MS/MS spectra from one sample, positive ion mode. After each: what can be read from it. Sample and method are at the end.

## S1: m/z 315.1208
strong (>30%): 149.060 [C9H9O2+ from *CCOC(=O)c1ccccc1]
medium (5-30%): 105.033 [C7H5O+ benzoyl] 150.063
weak (<5%): 106.037 239.022 257.033 297.130
Result: Likely Diethylene glycol dibenzoate, O=C(OCCOCCOC(=O)c1ccccc1)c1ccccc1 (C18H18O5, [M+H]+). RT = 55 s.
Possible structures for C18H18O5 [M+H]+ (probability): Diethylene glycol dibenzoate, O=C(OCCOCCOC(=O)c1ccccc1)c1ccccc1: 0.84 | other: 0.16

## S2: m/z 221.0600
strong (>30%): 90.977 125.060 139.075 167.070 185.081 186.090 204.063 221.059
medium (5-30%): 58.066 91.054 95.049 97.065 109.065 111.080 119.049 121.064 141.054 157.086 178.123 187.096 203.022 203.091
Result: Ion formula probably C10H10ClN4+. A better scan would help confirm this. RT = 55 s

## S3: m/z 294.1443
strong (>30%): 83.061 [C4H7N2+] 84.045 [C4H6NO+] 120.081 [C8H10N+] 166.087 [C9H12NO2+] 231.112 [C13H15N2O2+] 276.134 [C14H18N3O3+] 277.115
medium (5-30%): 70.066 [C4H8N+] 80.948 84.960 95.049 [C6H7O+] 101.060 [C5H9O2+] 117.055 [C5H9O3+] 125.060 [C7H9O2+] 143.070 [C7H11O3+] 149.059 [C9H9O2+] 167.090 186.091 [C12H12NO+] 217.076 230.130 [C13H16N3O+] 232.117 259.116
Result: Tentatively Gln-Phe, NC(=O)CCC(N)C(=O)NC(Cc1ccccc1)C(=O)O or a related isomer (C14H19N3O4, [M+H]+). Likely class: Carboxylic acids and derivatives. RT = 57 s.
Possible structures for C14H19N3O4 [M+H]+ (probability): Gln-Phe, NC(=O)CCC(N)C(=O)NC(Cc1ccccc1)C(=O)O: 0.68 | other: 0.32

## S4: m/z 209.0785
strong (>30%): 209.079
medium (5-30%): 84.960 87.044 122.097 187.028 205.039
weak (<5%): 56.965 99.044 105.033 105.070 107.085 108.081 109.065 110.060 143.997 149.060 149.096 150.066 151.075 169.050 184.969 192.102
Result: The ion is C9H14NaO4+. Another ion of the same compound would help confirm this. RT = 57 s

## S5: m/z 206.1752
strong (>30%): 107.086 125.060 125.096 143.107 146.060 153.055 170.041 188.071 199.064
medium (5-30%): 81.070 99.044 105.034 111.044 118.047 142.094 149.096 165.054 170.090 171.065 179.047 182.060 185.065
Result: The ion is C10H24NO3+. A better scan would help confirm this. Much of the strong signal is not assigned to this ion. RT = 57 s

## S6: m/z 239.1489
strong (>30%): 89.060 [C4H9O2+] 133.086 [C6H13O3+]
medium (5-30%): 59.050 [C3H7O+] 105.034 [C7H5O+] 163.075 195.123 [C8H19O5+] 239.148 [C10H23O6+ (precursor)]
weak (<5%): 73.029 87.044 90.063 95.049 99.044 106.037 107.070 134.089 149.060 151.097 164.079 177.113 [C8H17O4+] 199.064 217.075 221.079
Result: Likely pentaethylene glycol, OCCOCCOCCOCCOCCO or a close isomer (C10H22O6, [M+H]+). Likely class: Organooxygen compounds. RT = 58 s.
Possible structures for C10H22O6 [M+H]+ (probability): pentaethylene glycol, OCCOCCOCCOCCOCCO: 0.45 | other: 0.55

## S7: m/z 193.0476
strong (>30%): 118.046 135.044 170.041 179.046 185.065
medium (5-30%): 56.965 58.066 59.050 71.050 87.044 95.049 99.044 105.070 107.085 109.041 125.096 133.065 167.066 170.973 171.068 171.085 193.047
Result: The ion is C8H10NaO4+. Another ion of the same compound would help confirm this. Much of the strong signal is not assigned to this ion. RT = 58 s

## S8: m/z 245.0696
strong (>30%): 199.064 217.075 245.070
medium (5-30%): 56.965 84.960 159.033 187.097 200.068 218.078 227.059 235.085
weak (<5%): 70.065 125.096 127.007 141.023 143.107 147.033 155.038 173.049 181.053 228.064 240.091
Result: Likely metal adduct ion. RT = 59 s

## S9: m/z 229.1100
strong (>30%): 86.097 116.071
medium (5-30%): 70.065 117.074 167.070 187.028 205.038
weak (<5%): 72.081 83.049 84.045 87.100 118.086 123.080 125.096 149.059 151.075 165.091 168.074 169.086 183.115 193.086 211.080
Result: Small ions: 86.097 C5H12N+, 70.065 C4H8N+. Possible markers: 86.097 (leucine or isoleucine immonium). No formula scored well. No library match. RT = 59 s

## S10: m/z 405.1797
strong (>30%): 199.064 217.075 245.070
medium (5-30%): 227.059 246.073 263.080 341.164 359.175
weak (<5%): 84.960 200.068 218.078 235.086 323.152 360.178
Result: Ranked ion formulas (unconfirmed): C16H29N4O6S+ (95% of fragment height). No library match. RT = 60 s

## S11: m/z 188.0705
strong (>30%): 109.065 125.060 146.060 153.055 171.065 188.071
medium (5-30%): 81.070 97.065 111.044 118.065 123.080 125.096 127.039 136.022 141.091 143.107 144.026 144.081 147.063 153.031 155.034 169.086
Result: Ion formula probably C11H10NO2+. Much of the strong signal is not assigned to this ion. RT = 60 s

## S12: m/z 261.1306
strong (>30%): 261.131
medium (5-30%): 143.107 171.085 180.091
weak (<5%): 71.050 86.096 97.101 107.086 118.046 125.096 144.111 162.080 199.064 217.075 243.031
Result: The ion is C10H22NaO6+. Another ion of the same compound would help confirm this. RT = 60 s

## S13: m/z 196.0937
strong (>30%): 89.060 [C4H9O2+] 109.065 [C7H9O+] 137.060 [C8H9O2+] 196.094 [C8H15NNaO3+ (precursor)]
medium (5-30%): 71.050 [C4H7O+] 81.070 [C6H9+] 93.070 [C7H9+] 95.049 [C6H7O+] 99.044 [C5H7O2+] 107.049 [C7H7O+] 107.085 [C8H11+] 118.046 125.060 [C7H9O2+] 133.086 [C6H13O3+] 146.002 151.040 151.076 151.112 165.054 170.041 179.070 179.105
Result: Ion formula probably C8H15NNaO3+. Another ion of the same compound would help confirm this. RT = 61 s

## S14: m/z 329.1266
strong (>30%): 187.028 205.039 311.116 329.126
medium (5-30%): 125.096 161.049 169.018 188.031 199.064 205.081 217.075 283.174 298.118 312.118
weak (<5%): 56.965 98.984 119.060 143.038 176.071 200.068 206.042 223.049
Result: Mass differences fit H2O to 311.116. Ranked ion formulas (unconfirmed): C15H22ClN2O4+ (77% of fragment height). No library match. RT = 62 s

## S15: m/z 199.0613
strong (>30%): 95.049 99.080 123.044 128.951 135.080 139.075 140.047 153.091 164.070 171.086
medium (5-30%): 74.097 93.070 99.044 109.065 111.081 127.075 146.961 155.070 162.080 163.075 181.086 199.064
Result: The ion is C9H11O5+. A better scan would help confirm this. RT = 62 s

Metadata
Organism or sample type: Homo sapiens
MS platform: Q Exactive
Extract: ethanol-water (9:1)
Method: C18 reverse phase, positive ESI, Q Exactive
Time: day 4
Material: oral cavity swab
